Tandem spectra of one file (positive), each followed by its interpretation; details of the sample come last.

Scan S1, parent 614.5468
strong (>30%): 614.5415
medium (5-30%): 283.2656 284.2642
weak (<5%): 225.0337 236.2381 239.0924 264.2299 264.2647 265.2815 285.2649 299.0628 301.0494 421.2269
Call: Best ion formula, uncertain: C38H73NNaO3+. This ion alone may not settle the call. Observed at 603 s.

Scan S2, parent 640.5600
strong (>30%): 283.2631 [C18H35O2+] 311.2935 [C20H39O2+] 640.5660 [precursor]
medium (5-30%): 284.2648 312.3005 638.5941
weak (<5%): 226.9515 283.2036 285.2737 291.0467 301.1498 312.2500 388.3839 638.5299
Call: Tentatively the lipid Cer 40:3;O2 (C40H75NO3, [M+Na]+). This ion alone may not settle the call. Observed at 603 s.

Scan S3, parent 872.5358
strong (>30%): 146.9797 621.4798 625.5178 745.4753 749.4990 804.5548 805.5483 808.5873
medium (5-30%): 599.5062 [C39H67O4+] 603.5236 622.4904 750.5075 809.5571 809.5946
Call: Best ion formula, uncertain: C47H80NNaO10P+. This ion alone may not settle the call. Observed at 605 s.

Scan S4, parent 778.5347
strong (>30%): 146.9816 [C2H5NaO4P+] 184.0727 599.4976
medium (5-30%): 573.4868 577.5189 595.4688 596.4712 719.4644 [C39H69NaO8P+ (C3H9N lost)] 720.4635 723.4918 778.5276 [precursor]
weak (<5%): 164.9952 467.2521 597.4873
Call: Best ion formula, uncertain: C42H78NNaO8P+. Likely class: Glycerophospholipids. Observed at 605 s.

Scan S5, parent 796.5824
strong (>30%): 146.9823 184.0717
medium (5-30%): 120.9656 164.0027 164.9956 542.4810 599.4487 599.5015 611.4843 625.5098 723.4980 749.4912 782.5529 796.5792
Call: C45H83NO8P+; most likely C45H82NO8P as [M+H]+. No structure assigned. Observed at 613 s.

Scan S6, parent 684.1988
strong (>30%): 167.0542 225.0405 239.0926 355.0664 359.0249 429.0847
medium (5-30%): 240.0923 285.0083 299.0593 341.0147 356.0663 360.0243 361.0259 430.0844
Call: Reads as siloxane background ion. Observed at 621 s.

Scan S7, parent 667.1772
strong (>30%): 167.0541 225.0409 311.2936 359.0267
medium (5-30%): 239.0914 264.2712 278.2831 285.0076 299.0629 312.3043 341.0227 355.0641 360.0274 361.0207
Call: Reads as siloxane background ion. Observed at 622 s.

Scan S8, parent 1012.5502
strong (>30%): 146.9814 [C2H5NaO4P+] 226.9456 808.5864 809.5880
medium (5-30%): 621.4761 625.5154 745.4717 749.4981 750.5074 804.5631 805.5278 805.5729 807.5532 810.5717
Call: C53H84NNaO14P+; most likely C53H84NO14P as [M+Na]+. No structure assigned. Observed at 628 s.
Structure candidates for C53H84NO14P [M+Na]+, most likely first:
Ridaforolimus, COC1CC2CCC(C)C(O)(O2)C(=O)C(=O)N2CCCCC2C(=O)OC(C(C)CC2CCC(OP(C)(C)=O)C(OC)C2)CC(=O)C(C)C=C(C)C(O)C(OC)C(=O)C(C)CC(C)C=CC=CC=C1C (0.47)
COC1CC2CCC(C)C(O)(O2)C(=O)C(=O)N2CCCCC2C(=O)OC(C(C)CC2CCC(OP(C)(C)=O)C(OC)C2)CC(=O)C(C)=CC(C)C(O)C(OC)C(=O)C(C)CC(C)C=CC=CC=C1C (0.08)
COC1CC2CCC(C)C(O)(O2)C(=O)C(=O)N2CCCCC2C(=O)OC(CCCC2CCC(OP(C)(C)=O)C(OC)C2)CC(=O)C(C)C=C(C)C(O)C(OC)C(=O)C(C)CC(C)C=CC=CC=C1C (0.06)
COC1CC2CCC(C)C(O)(O2)C(=O)C(=O)N2CCCCC2C(=O)OC(C(C)CCOC2CCC(OP(C)(C)=O)CC2)CC(=O)C(C)C=C(C)C(O)C(OC)C(=O)C(C)CC(C)C=CC=CC=C1C (0.05)
COC1CC2CCC(C)C(O)(O2)C(=O)C(=O)N2CCCCC2C(=O)OC(C(C)CC2CCC(OC)C(OP(C)(C)=O)C2)CC(=O)C(C)C=C(C)C(O)C(OC)C(=O)C(C)CC(C)C=CC=CC=C1C (0.03)
not listed (0.31)

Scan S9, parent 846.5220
strong (>30%): 146.9816 [C2H5NaO4P+] 599.5002 723.4902 782.5649
medium (5-30%): 577.5200 595.4432 595.4787 719.4633 720.4650 778.5209 778.5548 779.5339 782.4624 783.5597
Call: Best ion formula, uncertain: C45H78NNaO10P+. This ion alone may not settle the call. Observed at 630 s.

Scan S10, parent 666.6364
strong (>30%): 311.2943 [C20H39O2+]
medium (5-30%): 264.2653 278.2907 282.2756 312.2966 666.6406 [precursor]
weak (<5%): 278.2689 283.2603 312.2291
Call: Best ion formula, uncertain: C42H84NO4+. This scan alone may not settle the call. Observed at 633 s.

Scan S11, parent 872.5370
strong (>30%): 146.9799 621.4836 625.5156 749.5028 804.5422 808.5811
medium (5-30%): 603.5219 621.4136 745.4797 746.4713 749.4348 805.5462 808.5169 [C46H76NNaO7P+ (CH2O2 + H2O lost)] 809.5744
Call: Best ion formula, uncertain: C47H80NNaO10P+. This ion alone may not settle the call. Observed at 638 s.

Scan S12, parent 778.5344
strong (>30%): 146.9808 [C2H5NaO4P+] 184.0705 599.5004
medium (5-30%): 164.9887 573.4723 577.5158 595.4687 596.4615 642.5712 643.5801 719.4587 [C39H69NaO8P+ (C3H9N lost)] 720.4586 [C38H68NNaO8P+ (C4H10 lost)] 723.4901 778.5314 [precursor]
Call: Best ion formula, uncertain: C42H78NNaO8P+. Likely class: Glycerophospholipids. Observed at 638 s.

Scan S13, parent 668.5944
strong (>30%): 311.2917 [C20H39O2+] 668.5927 [precursor]
medium (5-30%): 312.2930
weak (<5%): 264.2645 666.6334
Call: Best ion formula, uncertain: C44H78NO3+. This scan alone may not settle the call. Observed at 642 s.

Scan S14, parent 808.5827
strong (>30%): 146.9810 [C2H5NaO4P+] 625.5145 808.5808 [precursor]
medium (5-30%): 164.9908 [C2H7NaO5P+] 184.0729 603.5329 604.5327 622.4915 626.5193 [C35H74NNaO4P+] 749.5031 [C41H75NaO8P+ (C3H9N lost)] 750.5111
weak (<5%): 621.4727 627.5201 751.5137
Call: The ion is C44H84NNaO8P+. Observed at 655 s.

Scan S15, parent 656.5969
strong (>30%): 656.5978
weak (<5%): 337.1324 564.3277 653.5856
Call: Best ion formula, uncertain: C41H79NNaO3+. This ion alone may not settle the call. Observed at 659 s.

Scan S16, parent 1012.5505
strong (>30%): 146.9821 [C2H5NaO4P+] 808.5800 809.5878
medium (5-30%): 621.4872 625.5194 745.4794 749.5172 750.5162 751.5031 782.5679 804.5569 805.5546 809.4543 810.5617
Call: Best ion formula, uncertain: C53H84NNaO14P+. Observed at 661 s.
Structure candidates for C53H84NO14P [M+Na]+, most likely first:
Ridaforolimus, COC1CC2CCC(C)C(O)(O2)C(=O)C(=O)N2CCCCC2C(=O)OC(C(C)CC2CCC(OP(C)(C)=O)C(OC)C2)CC(=O)C(C)C=C(C)C(O)C(OC)C(=O)C(C)CC(C)C=CC=CC=C1C (0.47)
not listed (0.53)

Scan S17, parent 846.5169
strong (>30%): 146.9821 [C2H5NaO4P+] 599.5012 723.4886 782.5643
medium (5-30%): 164.9954 226.9465 577.5161 595.4636 596.4713 719.4673 778.5364 780.5153 780.5606 783.5757
Call: Best ion formula, uncertain: C45H78NNaO10P+. This ion alone may not settle the call. Observed at 662 s.

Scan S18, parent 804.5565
strong (>30%): 146.9809 184.0740 299.0609 621.4877 625.5182
medium (5-30%): 167.0542 300.0602 [C12H15NO6P+] 359.0290 599.5057 [C39H67O4+] 603.5285 622.4957 745.4813 [C43H70O8P+ (C3H9N lost)] 749.5052 [C43H74O8P+ (C3H5N lost)] 804.5477 [precursor]
Call: Best ion formula, uncertain: C46H79NO8P+. This scan alone may not settle the call. Observed at 667 s.

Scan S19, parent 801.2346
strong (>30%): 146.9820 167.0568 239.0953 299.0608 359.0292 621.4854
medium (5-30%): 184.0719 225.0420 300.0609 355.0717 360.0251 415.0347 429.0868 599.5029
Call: Reads as siloxane background ion. Observed at 669 s.

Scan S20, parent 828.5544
strong (>30%): 146.9813 [C2H5NaO4P+] 645.4896 [C43H65O4+] 646.4799 769.4758 [C43H71NaO8P+ (C3H9N lost)]
medium (5-30%): 158.9644 184.0713 226.9489 573.4954 623.5049 [C41H67O4+] 645.4036 647.5074 769.4106 770.4826 828.5463 [precursor]
Call: The ion is C46H80NNaO8P+. Observed at 680 s.

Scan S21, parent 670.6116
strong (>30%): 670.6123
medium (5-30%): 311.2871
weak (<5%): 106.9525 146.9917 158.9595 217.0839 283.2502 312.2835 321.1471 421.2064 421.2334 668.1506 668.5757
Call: Best ion formula, uncertain: C44H80NO3+. This scan alone may not settle the call. Observed at 685 s.

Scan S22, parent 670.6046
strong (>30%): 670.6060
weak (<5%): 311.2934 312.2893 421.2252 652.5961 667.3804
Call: Reads as inorganic or metal-containing ion. This scan alone may not settle the call. Observed at 686 s.

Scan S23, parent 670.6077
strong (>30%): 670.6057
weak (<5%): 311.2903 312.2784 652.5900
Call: Best ion formula, uncertain: C44H80NO3+. This scan alone may not settle the call. Observed at 688 s.

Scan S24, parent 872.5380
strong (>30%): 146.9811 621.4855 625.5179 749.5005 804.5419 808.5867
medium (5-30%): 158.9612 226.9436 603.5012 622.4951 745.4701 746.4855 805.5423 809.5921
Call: Best ion formula, uncertain: C47H80NNaO10P+. This ion alone may not settle the call. Observed at 705 s.

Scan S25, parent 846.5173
strong (>30%): 146.9814 [C2H5NaO4P+] 599.4966 723.4890 782.5634
medium (5-30%): 467.2583 577.4631 577.5178 595.4699 596.4746 719.4776 778.5176 779.5409 780.5447 783.5620
Call: Best ion formula, uncertain: C45H78NNaO10P+. This ion alone may not settle the call. Observed at 707 s.

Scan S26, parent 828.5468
strong (>30%): 146.9816 [C2H5NaO4P+] 645.4825 769.4781 [C43H71NaO8P+ (C3H9N lost)] 828.5526 [precursor]
medium (5-30%): 184.0732 226.9409 421.2298 623.5013 625.5054 646.4830 647.4883 769.4150 770.4764 [C42H70NNaO8P+ (C4H10 lost)] 771.4960 [C43H73NaO8P+ (C3H7N lost)]
Call: The ion is C46H80NNaO8P+. Likely class: Glycerophospholipids. Observed at 712 s.

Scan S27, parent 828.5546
strong (>30%): 146.9817 [C2H5NaO4P+] 645.4839 646.4888 769.4808 [C43H71NaO8P+ (C3H9N lost)] 828.5580 [precursor]
medium (5-30%): 184.0754 [C12H10NO+] 226.9514 623.4474 623.5085 [C36H73NaO4P+] 624.4958 645.3846 647.5188 770.4840 771.4998
Call: The ion is C46H80NNaO8P+. Likely class: Glycerophospholipids. Observed at 713 s.

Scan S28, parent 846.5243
strong (>30%): 146.9823 [C2H5NaO4P+] 595.4756 599.5039 723.4930 778.5284 782.5695
medium (5-30%): 184.0699 226.9510 577.5250 [C39H70NaO+] 596.4746 719.4659 720.4496 724.5038 783.5740
Call: Best ion formula, uncertain: C45H78NNaO10P+. This ion alone may not settle the call. Observed at 720 s.

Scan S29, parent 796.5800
strong (>30%): 146.9818 184.0732 [C5H15NO4P+]
medium (5-30%): 164.0098 [C4H7NO4P+] 226.9522 467.2340 599.4844 603.5292 613.5081 622.4925 [C37H69NO4P+] 625.5224 [C41H69O4+] 723.4880 [C41H72O8P+ (C4H11N lost)] 737.5220 749.4853 783.5572
Call: Best ion formula, uncertain: C45H83NO8P+. Observed at 720 s.

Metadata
Source given for the study: animalia
Acquired on: maXis
Preparation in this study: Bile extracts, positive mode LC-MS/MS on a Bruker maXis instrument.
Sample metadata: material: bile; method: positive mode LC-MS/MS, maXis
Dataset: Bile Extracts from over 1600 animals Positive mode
